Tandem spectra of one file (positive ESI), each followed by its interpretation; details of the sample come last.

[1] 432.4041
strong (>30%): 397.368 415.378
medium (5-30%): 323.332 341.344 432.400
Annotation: A weak lead: MG 22:0, C25H50O4, [M+NH4]+. (p = 0.66). Retention 337 s.
Assigned peaks: 323.332 C22H43O+ loss of C3H11NO3; 341.344 C22H45O2+ loss of C3H9NO2; 397.368 C25H49O3+ loss of H2O + NH3; 415.378 C25H51O4+ loss of NH3

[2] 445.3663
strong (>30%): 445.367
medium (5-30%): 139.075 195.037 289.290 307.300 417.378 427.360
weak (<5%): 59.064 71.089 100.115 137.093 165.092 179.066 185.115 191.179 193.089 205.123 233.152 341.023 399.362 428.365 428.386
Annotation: Ion formula probably C29H49O3+. (p = 0.89). Retention 340 s.
Assigned peaks: 139.075 C8H11O2+; 165.092 C10H13O2+; 191.179 C14H23+; 205.123 C13H17O2+; 289.290 C21H37+ loss of C8H12O3; 307.300 C21H39O+ loss of C8H10O2; 399.362 C28H47O+ loss of CH2O2; 427.360 C29H47O2+ loss of H2O; 445.367 C29H49O3+ precursor
Candidates for C29H48O3 [M+H]+, with the chance of each: b-hydroxy-4b-methyl-5a-cholest-7-ene-4a-carboxylate, CC(C)CCCC(C)C1CCC2C3=CCC4C(C)(CCC(O)C4(C)C(=O)O)C3CCC21C (21%); 4alpha-carboxy-4beta-methyl-5alpha-cholest-8-en-3beta-ol, CC(C)CCCC(C)C1CCC2C3=C(CCC21C)C1(C)CCC(O)C(C)(C(=O)O)C1CC3 (20%); CC(C)CCCC(C)C1CCC2C3CCC4C(C)(C)OC5CC(=O)OCC54C3CCC12C (6%); something else (53%)

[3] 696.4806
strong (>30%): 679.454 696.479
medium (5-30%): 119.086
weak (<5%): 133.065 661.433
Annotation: Precursor loses NH3 to 679.454. By mass alone: 119.086 C9H11+. Tentative formulas, best first: C37H66N3O9+ 0.15. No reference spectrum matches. Retention 338 s.

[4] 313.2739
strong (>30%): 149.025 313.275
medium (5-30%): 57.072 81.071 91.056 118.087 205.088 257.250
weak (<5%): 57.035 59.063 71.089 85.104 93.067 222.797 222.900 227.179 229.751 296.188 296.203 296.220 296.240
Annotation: By mass alone: 81.071 C6H9+. Formula: undetermined. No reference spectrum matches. Retention 339 s.

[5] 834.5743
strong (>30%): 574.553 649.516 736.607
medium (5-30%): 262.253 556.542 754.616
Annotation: Ion formula probably C44H84NO11S+. (p = 0.75). Retention 341 s.
Assigned peaks: 262.253 C18H32N+; 649.516 C43H69O4+ loss of CH15NO7S; 754.616 C44H84NO8+ loss of SO3

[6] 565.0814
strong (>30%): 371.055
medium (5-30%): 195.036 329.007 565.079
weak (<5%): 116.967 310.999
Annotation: Tentative formulas, best first: C16H27N2O16P2+ 0.31. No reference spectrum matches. Retention 337 s.

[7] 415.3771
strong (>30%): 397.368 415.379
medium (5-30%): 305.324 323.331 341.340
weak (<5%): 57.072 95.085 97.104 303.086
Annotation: A weak lead: MG 22:0, C25H50O4, [M+H]+. (p = 0.63). Retention 337 s.
Assigned peaks: 95.085 C7H11+; 323.331 C22H43O+ loss of C3H8O3; 341.340 C22H45O2+ loss of C3H6O2; 397.368 C25H49O3+ loss of H2O; 415.379 C25H51O4+ precursor

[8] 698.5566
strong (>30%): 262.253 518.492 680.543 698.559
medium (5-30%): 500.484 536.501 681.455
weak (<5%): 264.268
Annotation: A weak lead: HexCer 34:2;O2, C40H75NO8, [M+H]+. (p = 0.52). Retention 342 s.
Assigned peaks: 262.253 C18H32N+; 264.268 C18H34N+; 500.484 C34H62NO+ loss of C6H14O7; 518.492 C34H64NO2+ loss of C6H12O6; 536.501 C34H66NO3+ loss of C6H10O5; 680.543 C40H74NO7+ loss of H2O; 698.559 C40H76NO8+ precursor

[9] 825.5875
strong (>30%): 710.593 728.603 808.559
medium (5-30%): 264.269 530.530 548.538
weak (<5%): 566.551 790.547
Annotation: Composition C42H85N2O11S+; not identified further. Class: Sphingolipids. (p = 0.92). Retention 336 s.
Assigned peaks: 264.269 C18H34N+; 530.530 C36H68NO+; 548.538 C36H70NO2+; 566.551 C36H72NO3+; 728.603 C42H82NO8+ loss of H3NO3S; 790.547 C42H80NO10S+ loss of H2O + NH3; 808.559 C42H82NO11S+ loss of NH3

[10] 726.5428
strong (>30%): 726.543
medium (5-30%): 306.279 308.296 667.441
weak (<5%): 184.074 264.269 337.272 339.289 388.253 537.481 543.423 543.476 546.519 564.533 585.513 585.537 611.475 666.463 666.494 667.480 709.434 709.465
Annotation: Ion formula probably C41H77NO7P+. Class: Glycerophospholipids. (p = 0.76). Retention 329 s.
Assigned peaks: 184.074 C5H15NO4P+; 264.269 C18H34N+; 306.279 C20H36NO+; 308.296 C20H38NO+; 339.289 C21H39O3+; 543.476 C36H63O3+ loss of C5H14NO4P; 564.533 C36H70NO3+ loss of C5H7O4P; 585.537 C36H74O3P+ loss of C5H3NO4; 666.463 C38H67O7P+•; 726.543 C41H77NO7P+ precursor
Candidates for C41H76NO7P [M+H]+, with the chance of each: CCCCCC=CCC=CCCCCCCCCOCC(O)COP(=O)(O)OCCNC(=O)CCCCCCCC=CCC=CCCCCC (20%); CCCCCC=CCC=CCCCCCCCC(=O)NCCOP(=O)(O)OCC(O)COC=CCCCCCCCCC=CCCCCCC (4%); CCCCCC=CCC=CCCCCCCCC(=O)NCCOP(=O)(O)OCC(O)COC=CCCCCCCC=CCCCCCCCC (4%); CCCCC=CCCCCCCCCCCC=COCC(O)COP(=O)(O)OCCNC(=O)CCCCCCCC=CCC=CCCCCC (4%); something else (68%)

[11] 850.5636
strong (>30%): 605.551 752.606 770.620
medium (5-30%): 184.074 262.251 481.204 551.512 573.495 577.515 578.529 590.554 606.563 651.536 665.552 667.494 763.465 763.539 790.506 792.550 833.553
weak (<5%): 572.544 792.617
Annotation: A weak lead: SHexCer 38:2;O3, C44H83NO12S, [M+H]+. A better scan would help confirm this. (p = 0.52). Retention 341 s.
Assigned peaks: 590.554 C38H72NO3+; 605.551 C39H73O4+; 665.552 C41H77O4S+ loss of C3H7NO8; 752.606 C44H82NO8+ loss of H2O4S; 763.465 C39H71O12S+ loss of C5H13N; 770.620 C44H84NO9+ loss of SO3

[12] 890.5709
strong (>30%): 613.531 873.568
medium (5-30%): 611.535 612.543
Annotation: Ion C46H85NO13P+, likely [M+NH4]+ of C46H81O13P; structure open. A better scan would help confirm this. (p = 0.87). Retention 336 s.

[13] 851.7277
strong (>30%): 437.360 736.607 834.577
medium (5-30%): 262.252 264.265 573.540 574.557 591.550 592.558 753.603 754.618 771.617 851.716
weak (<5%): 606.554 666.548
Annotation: Composition C50H100NaO8+; not identified further. This ion alone may not settle the call. Some main peaks are unassigned, so the spectrum may be mixed. Retention 339 s.

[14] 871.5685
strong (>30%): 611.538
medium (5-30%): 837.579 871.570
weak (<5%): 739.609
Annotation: Likely the lipid PI O-38:5 (C47H83O12P, [M+H]+). A better scan would help confirm this. (p = 0.76). Retention 341 s.
Assigned peaks: 611.538 C41H71O3+; 739.609 C44H83O8+ loss of C3HO4P; 871.570 C47H84O12P+ precursor

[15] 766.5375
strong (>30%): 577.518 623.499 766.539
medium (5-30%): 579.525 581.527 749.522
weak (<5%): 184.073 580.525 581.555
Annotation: Ion formula probably C43H77NO8P+. (p = 0.65). Retention 343 s.
Assigned peaks: 184.073 C5H15NO4P+; 577.518 C37H69O4+ loss of C6H8NO4P; 581.527 C40H69O2+ loss of C3H8NO6P; 766.539 C43H77NO8P+ precursor

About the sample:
Organism or sample type: Mus musculus
Method: QTOF positive mode
Material: sciatic nerve
Time: 36 weeks of age
Genotype: db/+ heterozygote
Strain: BKS (C57BLKS/J)
Treatment: high-fat diet (54% kcal lard)
Project: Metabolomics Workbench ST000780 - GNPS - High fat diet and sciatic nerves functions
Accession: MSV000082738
